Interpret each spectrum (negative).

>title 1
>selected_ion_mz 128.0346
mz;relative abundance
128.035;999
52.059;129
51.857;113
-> The ion is C5H6NO3-. A better scan would help confirm this. Elutes at 76 s. Collision energy 57.

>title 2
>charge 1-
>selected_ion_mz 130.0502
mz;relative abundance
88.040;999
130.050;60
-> The ion is C5H8NO3-. A better scan would help confirm this. Elutes at 77 s. Collision energy 57.
Annotated peaks: 88.040 = C3H6NO2- (C2H2O lost); 130.050 = C5H8NO3- (precursor)
Candidates for C5H9NO3 [M-H]-, with the chance of each: N-acetylalanine, CC(=O)NC(C)C(=O)O, p=0.20; N-Acetyl-beta-alanine, CC(=O)NCCC(=O)O, p=0.03; other, p=0.77

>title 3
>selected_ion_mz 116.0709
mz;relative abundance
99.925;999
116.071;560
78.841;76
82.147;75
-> The ion is C5H10NO2-. A better scan would help confirm this. The spectrum may be mixed. Elutes at 78 s. Collision energy 57.

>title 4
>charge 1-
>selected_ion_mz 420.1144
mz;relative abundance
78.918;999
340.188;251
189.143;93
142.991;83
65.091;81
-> Best ion formula, uncertain: C17H23BrN7O-. A better scan would help confirm this. Elutes at 78 s. Collision energy 57.
Annotated peaks: 78.918 = Br-; 340.188 = C17H22N7O- (HBr lost)

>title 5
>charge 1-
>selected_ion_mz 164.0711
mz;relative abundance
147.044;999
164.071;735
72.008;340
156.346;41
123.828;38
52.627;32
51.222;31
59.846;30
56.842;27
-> [M-H]- of C9H11NO2: Phenylalanine, NC(Cc1ccccc1)C(=O)O. Class: Carboxylic acids and derivatives. Elutes at 78 s. Collision energy 57.
Annotated peaks: 72.008 = C2H2NO2- (C7H8 lost); 147.044 = C9H7O2- (NH3 lost); 164.071 = C9H10NO2- (precursor)
Candidates for C9H11NO2 [M-H]-, with the chance of each: Phenylalanine, NC(Cc1ccccc1)C(=O)O, p=0.97; other, p=0.03

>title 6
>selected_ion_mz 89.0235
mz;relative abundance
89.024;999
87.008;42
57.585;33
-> The ion is C3H5O3-. A better scan would help confirm this. Elutes at 79 s. Collision energy 57.

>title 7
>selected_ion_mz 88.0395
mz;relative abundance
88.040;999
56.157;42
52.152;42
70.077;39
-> Best ion formula, uncertain: C3H6NO2-. Possibly formed in the source. Elutes at 79 s. Collision energy 57.

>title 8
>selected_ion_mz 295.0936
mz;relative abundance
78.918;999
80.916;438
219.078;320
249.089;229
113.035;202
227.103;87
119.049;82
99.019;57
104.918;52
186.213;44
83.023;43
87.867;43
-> Best ion formula, uncertain: C13H15N2O6-. Elutes at 80 s. Collision energy 57.

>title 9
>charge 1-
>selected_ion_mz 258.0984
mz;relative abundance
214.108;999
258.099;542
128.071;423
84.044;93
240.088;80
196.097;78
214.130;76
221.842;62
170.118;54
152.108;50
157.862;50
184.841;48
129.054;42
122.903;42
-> Best ion formula, uncertain: C11H16NO6-. Elutes at 80 s. Collision energy 57.
Annotated peaks: 84.044 = C4H6NO- (C7H10O5 lost); 128.071 = C6H10NO2- (C5H6O4 lost); 129.054 = C6H9O3- (C5H7NO3 lost); 152.108 = C9H14NO- (C2H2O5 lost); 170.118 = C9H16NO2- (C2O4 lost); 196.097 = C10H14NO3- (CH2O3 lost); 214.108 = C10H16NO4- (CO2 lost); 240.088 = C11H14NO5- (H2O lost); 258.099 = C11H16NO6- (precursor)
Candidates for C11H17NO6 [M-H]-, with the chance of each: 2-(oxane-2-carbonylamino)pentanedioic acid, O=C(O)CCC(NC(=O)C1CCCCO1)C(=O)O, p=0.05; O=C(O)CCC(C(=O)O)N1CCCCC1C(=O)O (in silico), p=0.04; 2-[(2-methyloxolane-2-carbonyl)amino]pentanedioic acid, CC1(C(=O)NC(CCC(=O)O)C(=O)O)CCCO1, p=0.04; other, p=0.87

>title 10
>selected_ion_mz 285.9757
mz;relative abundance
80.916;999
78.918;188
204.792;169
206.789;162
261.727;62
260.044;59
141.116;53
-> Likely inorganic or metal-containing ion. Elutes at 81 s. Collision energy 57.

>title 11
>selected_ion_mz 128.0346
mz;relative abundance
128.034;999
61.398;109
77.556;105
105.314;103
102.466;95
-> The ion is C5H6NO3-. A better scan would help confirm this. Elutes at 81 s. Collision energy 57.

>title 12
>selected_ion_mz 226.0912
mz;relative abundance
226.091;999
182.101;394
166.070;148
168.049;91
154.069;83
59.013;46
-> The ion is C10H13N2O4-. What was isolated is the M+1 isotope of that ion. Elutes at 81 s. Collision energy 57.

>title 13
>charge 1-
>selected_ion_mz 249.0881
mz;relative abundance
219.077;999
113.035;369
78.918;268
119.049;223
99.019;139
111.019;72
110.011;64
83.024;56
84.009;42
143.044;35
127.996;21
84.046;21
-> [M-H]- of C12H14N2O4; probably Cyclo-(D-seryl-tyrosyl), O=C1NC(Cc2ccc(O)cc2)C(=O)NC1CO or a near isomer. Elutes at 81 s. Collision energy 57.
Annotated peaks: 83.024 = C3H3N2O- (C9H10O3 lost); 84.009 = C3H2NO2- (C9H11NO2 lost); 99.019 = C3H3N2O2- (C9H10O2 lost); 111.019 = C4H3N2O2- (C8H10O2 lost); 113.035 = C4H5N2O2- (C8H8O2 lost); 119.049 = C8H7O- (C4H6N2O3 lost); 219.077 = C11H11N2O3- (CH2O lost)
Candidates for C12H14N2O4 [M-H]-, with the chance of each: Cyclo-(D-seryl-tyrosyl), O=C1NC(Cc2ccc(O)cc2)C(=O)NC1CO, p=0.75; other, p=0.25

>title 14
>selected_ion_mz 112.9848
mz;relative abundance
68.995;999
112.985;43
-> Likely Trifluoroacetic acid, O=C(O)C(F)(F)F (C2HF3O2, [M-H]-). Class: Carboxylic acids and derivatives. A better scan would help confirm this. Elutes at 82 s. Collision energy 57.
Annotated peaks: 68.995 = CF3- (CO2 lost); 112.985 = C2F3O2- (precursor)
Candidates for C2HF3O2 [M-H]-, with the chance of each: Trifluoroacetic acid, O=C(O)C(F)(F)F, p=0.77; other, p=0.23

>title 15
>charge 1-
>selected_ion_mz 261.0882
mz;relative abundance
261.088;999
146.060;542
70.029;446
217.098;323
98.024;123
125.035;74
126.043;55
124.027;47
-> Tentatively O=C(O)CC1NC(=O)C(Cc2ccccc2)NC1=O or a related isomer (C13H14N2O4, [M-H]-). Elutes at 82 s. Collision energy 57.
Annotated peaks: 70.029 = C3H4NO- (C10H9NO3 lost); 98.024 = C4H4NO2- (C9H9NO2 lost); 125.035 = C5H5N2O2- (C8H8O2 lost); 146.060 = C9H8NO- (C4H5NO3 lost); 217.098 = C12H13N2O2- (CO2 lost); 261.088 = C13H13N2O4- (precursor)
Candidates for C13H14N2O4 [M-H]-, with the chance of each: O=C(O)CC1NC(=O)C(Cc2ccccc2)NC1=O, p=0.67; 6-amino-3-benzyl-1,4-oxazocane-2,5,8-trione, NC1CC(=O)OC(=O)C(Cc2ccccc2)NC1=O, p=0.05; other, p=0.28

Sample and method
Mass spectrometer: Thermo Q Exactive HF hybrid Orbitrap
Run details: medium: Brain Heart Infusion; dose: 20 µM; run type: medium control; material: bacterial growth medium; chromatography: HILIC; ACQUITY UPLC BEH Amide (150 x 2.1mm,1.7um); factor: Pyrimethamine
Title: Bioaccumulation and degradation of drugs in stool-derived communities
